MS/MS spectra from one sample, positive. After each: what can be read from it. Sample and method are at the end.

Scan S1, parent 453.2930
#1 81.070 <16> [C6H9+]
#2 83.086 <9> [C6H11+]
#3 95.086 <14> [C7H11+]
#4 107.086 <10> [C8H11+]
#5 109.101 <10> [C8H13+]
#6 111.055 <43> [C5H7N2O+]
#7 133.101 <9>
#8 157.061 <60> [C6H9N2O3+]
#9 406.306 <10>
#10 453.295 <100> [C24H41N2O6+ precursor]
Annotation: Ion formula probably C24H41N2O6+. A better scan would help confirm this. tR 3.8 min.

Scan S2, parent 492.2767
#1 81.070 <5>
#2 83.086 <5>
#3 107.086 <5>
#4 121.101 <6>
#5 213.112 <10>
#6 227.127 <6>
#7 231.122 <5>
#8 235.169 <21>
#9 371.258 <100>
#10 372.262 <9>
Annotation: Ion formula probably C23H42NO10+. A better scan would help confirm this. Some main peaks are unassigned, so the spectrum may be mixed. tR 3.8 min.

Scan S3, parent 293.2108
#1 81.070 <17> [C6H9+]
#2 95.086 <23> [C7H11+ (C11H18O3 lost)]
#3 107.086 <20> [C8H11+ (C10H18O3 lost)]
#4 108.081 <34>
#5 119.086 <17> [C9H11+ (C9H18O3 lost)]
#6 127.112 <18> [C8H15O+ (C10H14O2 lost)]
#7 147.117 <18> [C11H15+ (C7H14O3 lost)]
#8 151.112 <19> [C10H15O+ (C8H14O2 lost)]
#9 168.102 <100>
#10 275.201 <20> [C18H27O2+ (H2O lost)]
Annotation: Ion formula C18H29O3+; adduct and structure open. tR 3.9 min.

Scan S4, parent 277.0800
#1 69.070 <6>
#2 83.086 <5>
#3 97.101 <6>
#4 165.070 <100> [C13H9+ (C6H5Cl lost)]
#5 166.073 <5>
#6 199.031 <14> [C13H8Cl+ (C6H6 lost)]
#7 241.101 <19> [C19H13+ (HCl lost)]
#8 242.109 <22> [C19H14+•]
#9 259.173 <33>
#10 277.078 <75> [C19H14Cl+ precursor]
Annotation: Ion formula probably C19H14Cl+. tR 4.0 min.
Candidates, with the chance of each: 0.30 (2-Chlorophenyl)diphenylmethanol, OC(c1ccccc1)(c1ccccc1)c1ccccc1Cl as [M+H-H2O]+; 0.04 9-(3-chlorophenyl)-4aH-fluorene, Clc1cccc(C2=C3C=CC=CC3c3ccccc32)c1 as [M+H]+; 0.66 something else

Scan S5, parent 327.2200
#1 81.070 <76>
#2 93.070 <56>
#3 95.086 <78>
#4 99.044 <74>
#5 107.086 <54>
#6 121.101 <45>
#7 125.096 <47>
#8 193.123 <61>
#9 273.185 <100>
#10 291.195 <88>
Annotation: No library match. Formula: undetermined. Fragments with one fitting formula: 107.086 C8H11+, 95.086 C7H11+, 93.070 C7H9+, 81.070 C6H9+. tR 3.9 min.

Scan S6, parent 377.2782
#1 72.081 <68> [C4H10N+]
#2 81.070 <51> [C6H9+]
#3 93.070 <53> [C7H9+]
#4 107.086 <57> [C8H11+]
#5 109.101 <50> [C8H13+]
#6 125.096 <56> [C8H13O+]
#7 133.101 <72>
#8 313.179 <87>
#9 359.269 <100> [C22H35N2O2+ (H2O lost)]
#10 377.280 <78> [C22H37N2O3+ precursor]
Annotation: Ion formula probably C22H37N2O3+. A better scan would help confirm this. tR 3.7 min.

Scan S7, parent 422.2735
#1 83.086 <22> [C6H11+]
#2 97.101 <67> [C7H13+]
#3 107.085 <26> [C8H11+]
#4 125.096 <100> [C8H13O+]
#5 189.112 <85> [C9H17O4+]
#6 217.144 <79> [C11H21O4+]
#7 227.128 <43> [C12H19O4+ (C8H21NO4 lost)]
#8 245.138 <78> [C12H21O5+ (C8H19NO3 lost)]
#9 369.227 <24> [C20H33O6+ (2 H2O + NH3 lost)]
#10 387.238 <100> [C20H35O7+ (H2O + NH3 lost)]
Annotation: Ion formula probably C20H40NO8+. tR 3.8 min.

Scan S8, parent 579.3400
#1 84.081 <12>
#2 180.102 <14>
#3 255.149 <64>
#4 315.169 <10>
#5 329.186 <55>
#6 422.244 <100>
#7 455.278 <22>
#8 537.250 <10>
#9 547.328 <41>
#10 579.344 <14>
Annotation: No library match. Formula: undetermined. Fragments with one fitting formula: 84.081 C5H10N+. tR 3.9 min.

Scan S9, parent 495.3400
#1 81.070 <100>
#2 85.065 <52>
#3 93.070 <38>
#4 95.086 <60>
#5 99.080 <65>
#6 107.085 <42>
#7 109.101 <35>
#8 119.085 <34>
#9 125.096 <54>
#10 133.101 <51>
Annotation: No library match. Candidate ion formulas, none certain: C27H47N2O6+ (100% of fragment height). Fragments with one fitting formula: 119.085 C9H11+, 109.101 C8H13+, 107.085 C8H11+, 95.086 C7H11+, 93.070 C7H9+, 81.070 C6H9+. tR 3.8 min.

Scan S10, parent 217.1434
#1 55.055 <18> [C4H7+ (C7H14O4 lost)]
#2 83.086 <24> [C6H11+ (C5H10O4 lost)]
#3 93.070 <11> [C7H9+ (C4H12O4 lost)]
#4 97.101 <85> [C7H13+ (C4H8O4 lost)]
#5 107.086 <37> [C8H11+ (C3H10O4 lost)]
#6 125.096 <100> [C8H13O+ (C3H8O3 lost)]
#7 135.080 <28> [C9H11O+ (C2H10O3 lost)]
#8 153.091 <23> [C9H13O2+ (C2H8O2 lost)]
#9 171.138 <11> [C10H19O2+ (CH2O2 lost)]
#10 217.143 <31> [C11H21O4+ precursor]
Annotation: [M+H]+ of C11H20O4; best candidate, uncertain: azelaic acid monoethyl ester, CCOC(=O)CCCCCCCC(=O)O. tR 4.0 min.
Candidates for C11H20O4 [M+H]+, with the chance of each: 0.55 azelaic acid monoethyl ester, CCOC(=O)CCCCCCCC(=O)O; 0.03 Undecanedioic acid, O=C(O)CCCCCCCCCC(=O)O; 0.42 something else

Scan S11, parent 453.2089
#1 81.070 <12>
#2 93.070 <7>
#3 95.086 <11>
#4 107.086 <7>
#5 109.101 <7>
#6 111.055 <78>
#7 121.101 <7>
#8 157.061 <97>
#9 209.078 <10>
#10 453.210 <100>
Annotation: Ion formula probably C21H34NaO9+. tR 3.8 min.

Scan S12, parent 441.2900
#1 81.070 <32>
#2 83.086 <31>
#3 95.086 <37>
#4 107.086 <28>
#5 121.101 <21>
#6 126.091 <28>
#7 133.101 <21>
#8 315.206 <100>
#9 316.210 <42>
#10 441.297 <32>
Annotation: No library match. Formula: undetermined. Fragments with one fitting formula: 107.086 C8H11+, 95.086 C7H11+, 83.086 C6H11+, 81.070 C6H9+. tR 3.9 min.

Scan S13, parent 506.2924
#1 97.101 <17> [C7H13+]
#2 107.086 <14> [C8H11+]
#3 121.101 <21>
#4 125.096 <30> [C8H13O+]
#5 163.112 <14> [C11H15O+]
#6 189.112 <32> [C9H17O4+]
#7 227.128 <69> [C12H19O4+]
#8 245.138 <100> [C12H21O5+]
#9 301.164 <23> [C15H25O6+]
#10 471.259 <24> [C24H39O9+ (H2O + NH3 lost)]
Annotation: Ion formula probably C24H44NO10+. A better scan would help confirm this. tR 4.0 min.

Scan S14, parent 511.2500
#1 81.070 <15> [C6H9+]
#2 93.070 <9> [C7H9+]
#3 95.086 <13> [C7H11+]
#4 99.081 <9> [C6H11O+]
#5 107.086 <10> [C8H11+]
#6 125.096 <9> [C8H13O+]
#7 149.096 <10> [C10H13O+]
#8 267.120 <31> [C12H20NaO5+]
#9 323.146 <9> [C15H24NaO6+ (C9H16O4 lost)]
#10 511.251 <100> [C24H40NaO10+ precursor]
Annotation: Ion formula probably C24H40NaO10+. A better scan would help confirm this. tR 4.0 min.

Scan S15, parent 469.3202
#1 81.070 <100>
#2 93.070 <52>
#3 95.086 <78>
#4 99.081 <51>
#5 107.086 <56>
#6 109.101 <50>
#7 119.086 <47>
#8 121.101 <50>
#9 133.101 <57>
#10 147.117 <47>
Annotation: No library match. Candidate ion formulas, none certain: C32H41N2O+ (96% of fragment height). Fragments with one fitting formula: 147.117 C11H15+, 119.086 C9H11+, 109.101 C8H13+, 107.086 C8H11+, 95.086 C7H11+, 93.070 C7H9+, 81.070 C6H9+. tR 3.9 min.

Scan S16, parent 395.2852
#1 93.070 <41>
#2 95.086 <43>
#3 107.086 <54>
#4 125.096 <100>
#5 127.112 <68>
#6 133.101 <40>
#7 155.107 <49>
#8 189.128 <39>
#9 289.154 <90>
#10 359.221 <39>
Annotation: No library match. Formula: undetermined. Fragments with one fitting formula: 107.086 C8H11+, 95.086 C7H11+, 93.070 C7H9+. tR 4.0 min.

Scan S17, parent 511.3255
#1 81.070 <100> [C6H9+]
#2 85.065 <46> [C5H9O+]
#3 93.070 <50> [C7H9+]
#4 95.086 <78> [C7H11+]
#5 99.080 <61> [C6H11O+]
#6 107.086 <56> [C8H11+]
#7 119.085 <48> [C9H11+]
#8 133.101 <49>
#9 149.096 <58> [C10H13O+]
#10 267.120 <67>
Annotation: Ion formula probably C28H47O8+. A better scan would help confirm this. tR 4.0 min.

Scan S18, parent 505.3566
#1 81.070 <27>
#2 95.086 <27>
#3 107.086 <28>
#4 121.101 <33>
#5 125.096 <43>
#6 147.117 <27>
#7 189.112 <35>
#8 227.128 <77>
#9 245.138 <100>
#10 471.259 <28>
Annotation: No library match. Formula: undetermined. Fragments with one fitting formula: 147.117 C11H15+, 107.086 C8H11+, 95.086 C7H11+, 81.070 C6H9+. tR 3.9 min.

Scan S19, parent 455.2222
#1 81.070 <4> [C6H9+]
#2 97.101 <4> [C7H13+]
#3 107.086 <5> [C8H11+]
#4 125.096 <7> [C8H13O+]
#5 149.096 <4> [C10H13O+]
#6 189.112 <6> [C9H17O4+]
#7 211.094 <26> [C9H16NaO4+]
#8 245.138 <6>
#9 267.120 <19> [C12H20NaO5+ (C9H16O4 lost)]
#10 455.225 <100> [C21H36NaO9+ precursor]
Annotation: Ion formula probably C21H36NaO9+. tR 3.9 min.

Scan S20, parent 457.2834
#1 81.070 <5> [C6H9+]
#2 83.086 <6> [C6H11+]
#3 107.085 <4> [C8H11+]
#4 121.101 <4>
#5 123.092 <20> [C7H11N2+]
#6 126.091 <8> [C7H12NO+]
#7 149.096 <4> [C10H13O+]
#8 165.102 <90> [C9H13N2O+]
#9 180.102 <100> [C10H14NO2+]
#10 181.106 <4>
Annotation: Ion formula probably C25H37N4O4+. tR 3.7 min.

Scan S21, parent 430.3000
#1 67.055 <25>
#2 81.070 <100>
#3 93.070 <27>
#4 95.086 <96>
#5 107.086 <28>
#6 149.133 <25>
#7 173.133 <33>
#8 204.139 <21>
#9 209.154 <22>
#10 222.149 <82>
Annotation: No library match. Candidate ion formulas, none certain: C23H44NO4S+ (100% of fragment height). Fragments with one fitting formula: 173.133 C13H17+, 149.133 C11H17+, 107.086 C8H11+, 95.086 C7H11+, 93.070 C7H9+, 81.070 C6H9+, 67.055 C5H7+. tR 4.0 min.

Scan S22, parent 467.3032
#1 69.070 <68> [C5H9+]
#2 81.070 <100> [C6H9+]
#3 89.042 <60>
#4 93.070 <63> [C7H9+]
#5 95.086 <87> [C7H11+]
#6 99.081 <60> [C6H11O+]
#7 133.101 <66>
#8 145.101 <60> [C11H13+]
#9 174.091 <57>
#10 467.301 <81> [C26H43O7+ precursor]
Annotation: Ion formula probably C26H43O7+. tR 4.0 min.

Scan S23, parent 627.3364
#1 83.086 <9> [C6H11+]
#2 126.091 <16> [C7H12NO+]
#3 180.102 <41> [C10H14NO2+]
#4 299.139 <8> [C17H19N2O3+]
#5 359.161 <14> [C19H23N2O5+]
#6 377.171 <100> [C19H25N2O6+]
#7 378.174 <8>
#8 466.234 <18>
#9 484.245 <11>
#10 502.255 <37> [C26H36N3O7+ (C7H11NO lost)]
Annotation: Ion formula probably C33H47N4O8+. tR 3.9 min.

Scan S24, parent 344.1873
#1 81.070 <17> [C6H9+]
#2 93.070 <21> [C7H9+]
#3 95.086 <18> [C7H11+]
#4 107.086 <18> [C8H11+]
#5 132.011 <55> [C4H6NO2S+]
#6 238.163 <17> [C14H24NS+ (C3H6O4 lost)]
#7 284.167 <63> [C15H26NO2S+ (C2H4O2 lost)]
#8 291.195 <20>
#9 298.183 <40> [C16H28NO2S+ (CH2O2 lost)]
#10 344.189 <100> [C17H30NO4S+ precursor]
Annotation: Ion formula probably C17H30NO4S+. Class: Carboxylic acids and derivatives. A better scan would help confirm this. tR 4.0 min.

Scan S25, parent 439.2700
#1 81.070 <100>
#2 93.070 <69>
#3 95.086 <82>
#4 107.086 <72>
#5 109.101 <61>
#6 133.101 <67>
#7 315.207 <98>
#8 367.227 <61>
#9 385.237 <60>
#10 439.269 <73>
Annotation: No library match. Candidate ion formulas, none certain: C25H35N4O3+ (100% of fragment height). Neutral losses: 3 H2O to 385.237. Fragments with one fitting formula: 109.101 C8H13+, 107.086 C8H11+, 95.086 C7H11+, 93.070 C7H9+, 81.070 C6H9+. tR 3.9 min.

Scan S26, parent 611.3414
#1 126.091 <10> [C7H12NO+]
#2 180.102 <38> [C10H14NO2+]
#3 301.154 <14> [C17H21N2O3+]
#4 303.170 <100> [C17H23N2O3+]
#5 343.166 <31> [C19H23N2O4+]
#6 344.173 <20>
#7 361.176 <14> [C19H25N2O5+]
#8 468.249 <30> [C26H34N3O5+ (C7H13NO2 lost)]
#9 486.260 <21> [C26H36N3O6+ (C7H11NO lost)]
#10 593.333 <12> [C33H45N4O6+ (H2O lost)]
Annotation: Ion C33H47N4O7+, likely [M+H]+ of C33H46N4O7; structure open. tR 4.1 min.

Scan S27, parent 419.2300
#1 83.086 <64> [C6H11+]
#2 97.101 <40> [C7H13+]
#3 111.080 <36> [C7H11O+]
#4 125.096 <61> [C8H13O+]
#5 130.065 <100>
#6 175.097 <44> [C8H15O4+]
#7 189.112 <46> [C9H17O4+]
#8 213.112 <77> [C11H17O4+]
#9 227.128 <87> [C12H19O4+ (C8H16O5 lost)]
#10 401.217 <55> [C20H33O8+ (H2O lost)]
Annotation: Ion formula C20H35O9+; adduct and structure open. tR 3.8 min.

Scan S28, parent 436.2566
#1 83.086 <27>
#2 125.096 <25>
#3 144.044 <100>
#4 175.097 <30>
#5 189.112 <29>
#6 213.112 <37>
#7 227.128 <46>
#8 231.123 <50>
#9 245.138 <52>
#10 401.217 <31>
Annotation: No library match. Formula: undetermined. Fragments with one fitting formula: 83.086 C6H11+. tR 3.7 min.

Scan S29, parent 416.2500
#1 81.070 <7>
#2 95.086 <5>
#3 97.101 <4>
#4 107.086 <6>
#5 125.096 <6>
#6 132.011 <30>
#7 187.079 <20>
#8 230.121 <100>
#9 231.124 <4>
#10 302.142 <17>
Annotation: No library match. Formula: undetermined. Fragments with one fitting formula: 107.086 C8H11+, 81.070 C6H9+. tR 3.9 min.

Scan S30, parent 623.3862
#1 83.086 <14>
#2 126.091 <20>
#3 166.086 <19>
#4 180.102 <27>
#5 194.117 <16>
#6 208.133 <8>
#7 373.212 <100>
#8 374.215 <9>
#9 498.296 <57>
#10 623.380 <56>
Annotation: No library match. Formula: undetermined. Fragments with one fitting formula: 83.086 C6H11+. tR 3.8 min.

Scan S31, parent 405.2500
#1 55.055 <21> [C4H7+]
#2 83.086 <25> [C6H11+]
#3 97.101 <82> [C7H13+]
#4 107.085 <27> [C8H11+]
#5 125.096 <100> [C8H13O+]
#6 189.112 <71> [C9H17O4+]
#7 217.143 <51> [C11H21O4+ (C9H16O4 lost)]
#8 227.128 <33> [C12H19O4+ (C8H18O4 lost)]
#9 245.138 <45> [C12H21O5+ (C8H16O3 lost)]
#10 387.238 <43> [C20H35O7+ (H2O lost)]
Annotation: Ion formula probably C20H37O8+. tR 3.8 min.

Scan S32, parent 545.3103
#1 55.055 <7> [C4H7+]
#2 83.086 <12> [C6H11+]
#3 95.086 <5> [C7H11+]
#4 126.091 <9> [C7H12NO+]
#5 180.102 <6> [C10H14NO2+]
#6 253.133 <18> [C16H17N2O+]
#7 303.170 <5> [C17H23N2O3+]
#8 404.198 <18> [C24H26N3O3+ (C8H15NO lost)]
#9 420.229 <50> [C25H30N3O3+ (C7H11NO lost)]
#10 545.311 <100> [C32H41N4O4+ precursor]
Annotation: Ion formula probably C32H41N4O4+. A better scan would help confirm this. tR 4.0 min.

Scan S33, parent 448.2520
#1 81.070 <16> [C6H9+]
#2 97.101 <17> [C7H13+]
#3 123.080 <45> [C8H11O+]
#4 125.096 <30> [C8H13O+]
#5 187.096 <17> [C9H15O4+]
#6 189.112 <32> [C9H17O4+]
#7 227.128 <100> [C12H19O4+]
#8 243.122 <24> [C12H19O5+]
#9 245.138 <31> [C12H21O5+]
#10 413.217 <45> [C21H33O8+ (H2O + NH3 lost)]
Annotation: Ion formula probably C21H38NO9+. tR 3.7 min.

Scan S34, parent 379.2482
#1 72.081 <100>
#2 81.070 <72> [C6H9+]
#3 93.070 <52> [C7H9+]
#4 95.086 <72> [C7H11+]
#5 107.086 <67> [C8H11+]
#6 109.101 <53> [C8H13+]
#7 119.086 <52> [C9H11+]
#8 121.101 <45>
#9 125.096 <53> [C8H13O+]
#10 133.101 <60>
Annotation: Ion C22H35O5+, likely [M+H]+ of C22H34O5; structure open. tR 3.9 min.

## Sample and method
Organism: Homo sapiens
Acquired on: Q Exactive
Method: C18 positive ESI, Q Exactive
Extract: ethanol-water (9:1)
Material: feces
Clinical group: healthy
Project: Amerindians UrbanizationGradient
Accession: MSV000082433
